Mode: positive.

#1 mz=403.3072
{157.088, 8} {159.978, 6} {170.175, 5} {171.009, 4} {171.051, 7} {171.138, 100}[C10H19O2+] {171.973, 4} {172.146, 15} {172.837, 3} {173.143, 8} {202.088, 5} {212.963, 8} {230.945, 6} {267.288, 3} {272.942, 4} {285.316, 5}[C19H41O+] {299.208, 5} {300.203, 7} {304.901, 5} {315.309, 7} {318.258, 6} {357.223, 5} {358.312, 6} {360.327, 25} {361.038, 3} {361.246, 3} {361.272, 3} {361.317, 5} {362.131, 2} {364.033, 6} {385.320, 4} {400.911, 10}
Best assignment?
Tentatively Triethylene glycol bis(2-ethylhexanoate), CCCCC(CC)C(=O)OCCOCCOCCOC(=O)C(CC)CCCC or a related isomer (C22H42O6, [M+H]+). tR 451 s.
Ranked candidates for C22H42O6 [M+H]+: Triethylene glycol bis(2-ethylhexanoate), CCCCC(CC)C(=O)OCCOCCOCCOC(=O)C(CC)CCCC, p=0.12; other, p=0.88

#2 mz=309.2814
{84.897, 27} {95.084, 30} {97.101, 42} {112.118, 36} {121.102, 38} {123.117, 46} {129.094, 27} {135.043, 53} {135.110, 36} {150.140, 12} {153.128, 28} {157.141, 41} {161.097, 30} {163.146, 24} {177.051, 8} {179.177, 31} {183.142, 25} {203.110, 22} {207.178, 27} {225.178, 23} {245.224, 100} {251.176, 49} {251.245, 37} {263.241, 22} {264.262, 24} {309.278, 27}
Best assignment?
Ion formula C20H37O2+; adduct and structure open. Some main peaks are unassigned, so the spectrum may be mixed. tR 451 s.

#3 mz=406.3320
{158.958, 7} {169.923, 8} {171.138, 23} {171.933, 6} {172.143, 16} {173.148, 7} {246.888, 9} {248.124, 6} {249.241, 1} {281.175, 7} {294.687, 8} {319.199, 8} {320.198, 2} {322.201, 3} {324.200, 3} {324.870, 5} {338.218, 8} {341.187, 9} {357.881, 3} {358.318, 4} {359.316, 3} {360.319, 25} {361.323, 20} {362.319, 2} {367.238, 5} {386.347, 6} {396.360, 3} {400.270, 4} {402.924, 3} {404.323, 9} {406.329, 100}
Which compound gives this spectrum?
Ion formula C23H45NNaO3+; adduct and structure open. Another ion of the same compound would help confirm this. tR 452 s.

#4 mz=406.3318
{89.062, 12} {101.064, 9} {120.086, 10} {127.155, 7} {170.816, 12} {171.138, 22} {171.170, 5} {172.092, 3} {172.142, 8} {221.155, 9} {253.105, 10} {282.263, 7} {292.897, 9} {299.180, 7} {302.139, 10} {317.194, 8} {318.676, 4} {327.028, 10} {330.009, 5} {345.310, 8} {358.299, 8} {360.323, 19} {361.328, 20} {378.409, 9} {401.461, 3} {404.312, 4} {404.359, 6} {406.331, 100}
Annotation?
Ion formula C23H45NNaO3+; adduct and structure open. Another ion of the same compound would help confirm this. tR 453 s.

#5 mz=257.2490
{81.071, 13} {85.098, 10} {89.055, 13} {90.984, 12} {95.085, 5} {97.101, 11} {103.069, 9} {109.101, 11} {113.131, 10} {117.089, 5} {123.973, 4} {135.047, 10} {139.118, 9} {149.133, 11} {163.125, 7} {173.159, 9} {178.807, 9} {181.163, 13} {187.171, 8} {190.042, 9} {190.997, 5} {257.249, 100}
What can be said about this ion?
C16H33O2+; most likely C16H32O2 as [M+H]+. No structure assigned. tR 462 s.

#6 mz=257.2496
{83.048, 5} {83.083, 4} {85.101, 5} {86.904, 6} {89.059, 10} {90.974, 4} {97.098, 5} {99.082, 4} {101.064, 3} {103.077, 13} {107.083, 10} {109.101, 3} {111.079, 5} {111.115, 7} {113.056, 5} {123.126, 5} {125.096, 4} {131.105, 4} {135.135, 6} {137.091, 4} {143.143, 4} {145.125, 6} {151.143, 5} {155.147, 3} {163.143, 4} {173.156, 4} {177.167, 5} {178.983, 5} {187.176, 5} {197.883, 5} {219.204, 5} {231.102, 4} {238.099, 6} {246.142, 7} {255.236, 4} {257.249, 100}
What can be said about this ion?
Ion formula C16H33O2+; adduct and structure open. tR 464 s.

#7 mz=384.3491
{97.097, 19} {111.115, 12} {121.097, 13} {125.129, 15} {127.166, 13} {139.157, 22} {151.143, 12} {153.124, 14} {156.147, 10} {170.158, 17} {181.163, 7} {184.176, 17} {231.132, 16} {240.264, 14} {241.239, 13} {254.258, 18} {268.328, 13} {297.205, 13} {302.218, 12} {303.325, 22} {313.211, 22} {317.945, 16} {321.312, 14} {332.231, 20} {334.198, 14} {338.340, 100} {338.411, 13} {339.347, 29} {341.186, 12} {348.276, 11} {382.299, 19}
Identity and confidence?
Best ion formula, uncertain: C23H46NO3+. Some main peaks are unassigned, so the spectrum may be mixed. tR 465 s.

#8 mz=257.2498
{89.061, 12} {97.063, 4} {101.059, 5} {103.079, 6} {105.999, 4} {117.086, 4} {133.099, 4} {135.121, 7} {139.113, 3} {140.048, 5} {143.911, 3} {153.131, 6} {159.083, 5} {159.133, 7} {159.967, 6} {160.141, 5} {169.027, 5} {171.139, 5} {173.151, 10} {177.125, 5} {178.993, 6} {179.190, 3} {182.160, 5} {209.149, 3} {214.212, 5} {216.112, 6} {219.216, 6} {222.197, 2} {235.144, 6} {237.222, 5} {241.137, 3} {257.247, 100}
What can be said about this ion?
Ion formula C16H33O2+; adduct and structure open. tR 466 s.

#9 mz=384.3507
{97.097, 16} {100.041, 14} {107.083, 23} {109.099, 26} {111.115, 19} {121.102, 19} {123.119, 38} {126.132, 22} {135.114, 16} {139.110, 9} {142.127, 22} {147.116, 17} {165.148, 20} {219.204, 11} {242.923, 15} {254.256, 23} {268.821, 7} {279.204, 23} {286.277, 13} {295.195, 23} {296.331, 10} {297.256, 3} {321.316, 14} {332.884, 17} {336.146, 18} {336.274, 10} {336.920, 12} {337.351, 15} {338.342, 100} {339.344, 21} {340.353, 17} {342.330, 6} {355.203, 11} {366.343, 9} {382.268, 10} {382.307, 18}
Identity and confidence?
Ion formula C23H46NO3+; adduct and structure open. Some main peaks are unassigned, so the spectrum may be mixed. tR 466 s.

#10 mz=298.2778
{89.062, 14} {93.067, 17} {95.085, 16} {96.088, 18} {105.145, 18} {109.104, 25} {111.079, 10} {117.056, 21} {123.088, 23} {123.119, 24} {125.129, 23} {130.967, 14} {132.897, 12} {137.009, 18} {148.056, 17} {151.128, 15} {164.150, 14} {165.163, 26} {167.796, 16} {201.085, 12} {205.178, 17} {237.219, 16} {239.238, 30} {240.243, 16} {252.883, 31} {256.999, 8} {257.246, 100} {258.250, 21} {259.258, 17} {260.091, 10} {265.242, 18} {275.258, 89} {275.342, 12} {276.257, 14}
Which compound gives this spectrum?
Best ion formula, uncertain: C18H36NO2+. Some main peaks are unassigned, so the spectrum may be mixed. tR 466 s.

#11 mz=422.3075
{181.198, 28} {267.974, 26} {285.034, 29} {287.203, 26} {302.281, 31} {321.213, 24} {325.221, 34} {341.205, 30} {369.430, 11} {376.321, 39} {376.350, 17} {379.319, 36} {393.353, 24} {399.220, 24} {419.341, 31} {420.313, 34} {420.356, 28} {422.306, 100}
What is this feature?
Best ion formula, uncertain: C23H45KNO3+. Another ion of the same compound would help confirm this. Some main peaks are unassigned, so the spectrum may be mixed. tR 472 s.

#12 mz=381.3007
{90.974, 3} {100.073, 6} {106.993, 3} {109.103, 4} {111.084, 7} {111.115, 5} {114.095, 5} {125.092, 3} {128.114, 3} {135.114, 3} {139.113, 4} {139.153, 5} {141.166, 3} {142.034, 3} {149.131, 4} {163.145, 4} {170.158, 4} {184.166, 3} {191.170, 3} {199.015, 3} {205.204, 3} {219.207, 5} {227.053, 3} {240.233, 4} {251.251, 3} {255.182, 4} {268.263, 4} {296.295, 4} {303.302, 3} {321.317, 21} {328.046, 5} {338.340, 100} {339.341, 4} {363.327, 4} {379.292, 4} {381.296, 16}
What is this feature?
Ion formula C21H42NaO4+; adduct and structure open. Another ion of the same compound would help confirm this. Some main peaks are unassigned, so the spectrum may be mixed. tR 475 s.

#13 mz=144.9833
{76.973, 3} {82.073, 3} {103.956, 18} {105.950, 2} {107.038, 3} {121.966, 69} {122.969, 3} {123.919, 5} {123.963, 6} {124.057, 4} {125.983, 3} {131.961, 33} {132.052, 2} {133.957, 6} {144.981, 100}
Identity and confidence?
Reads as inorganic or metal-containing ion. This scan alone may not settle the call. tR 479 s.

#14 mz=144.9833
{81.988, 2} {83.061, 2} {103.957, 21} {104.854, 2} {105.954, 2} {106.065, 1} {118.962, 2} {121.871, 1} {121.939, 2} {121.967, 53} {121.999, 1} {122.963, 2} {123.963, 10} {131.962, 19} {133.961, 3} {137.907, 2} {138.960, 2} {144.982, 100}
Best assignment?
Reads as inorganic or metal-containing ion. tR 480 s.

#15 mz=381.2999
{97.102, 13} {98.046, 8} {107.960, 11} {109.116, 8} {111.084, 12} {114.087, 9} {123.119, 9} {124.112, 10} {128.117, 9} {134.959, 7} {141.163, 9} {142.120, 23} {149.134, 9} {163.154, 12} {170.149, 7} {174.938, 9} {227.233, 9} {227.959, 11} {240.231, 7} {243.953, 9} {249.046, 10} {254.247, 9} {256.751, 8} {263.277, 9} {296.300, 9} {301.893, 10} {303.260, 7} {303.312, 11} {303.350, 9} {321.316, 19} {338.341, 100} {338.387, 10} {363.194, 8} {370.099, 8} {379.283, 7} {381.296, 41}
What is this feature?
Best ion formula, uncertain: C21H42NaO4+. Another ion of the same compound would help confirm this. Some main peaks are unassigned, so the spectrum may be mixed. tR 481 s.

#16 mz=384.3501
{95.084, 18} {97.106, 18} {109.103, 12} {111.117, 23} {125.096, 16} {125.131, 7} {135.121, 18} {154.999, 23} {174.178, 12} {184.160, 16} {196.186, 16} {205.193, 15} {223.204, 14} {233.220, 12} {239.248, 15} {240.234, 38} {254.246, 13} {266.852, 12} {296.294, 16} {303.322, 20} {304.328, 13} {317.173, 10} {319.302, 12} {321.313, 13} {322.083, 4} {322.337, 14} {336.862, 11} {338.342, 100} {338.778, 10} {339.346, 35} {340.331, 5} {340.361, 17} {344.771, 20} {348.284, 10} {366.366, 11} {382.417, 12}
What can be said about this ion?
Ion formula C23H46NO3+; adduct and structure open. This scan alone may not settle the call. Some main peaks are unassigned, so the spectrum may be mixed. tR 509 s.

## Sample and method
Organism: Homo sapiens
Mass spectrometer: maXis
Clinical group: healthy
Material: hand skin swab
Method: C18 reverse phase, ESI positive, maXis
Extract: ethanol-water (1:1)
Title: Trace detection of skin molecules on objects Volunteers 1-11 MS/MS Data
Keywords: proteomics
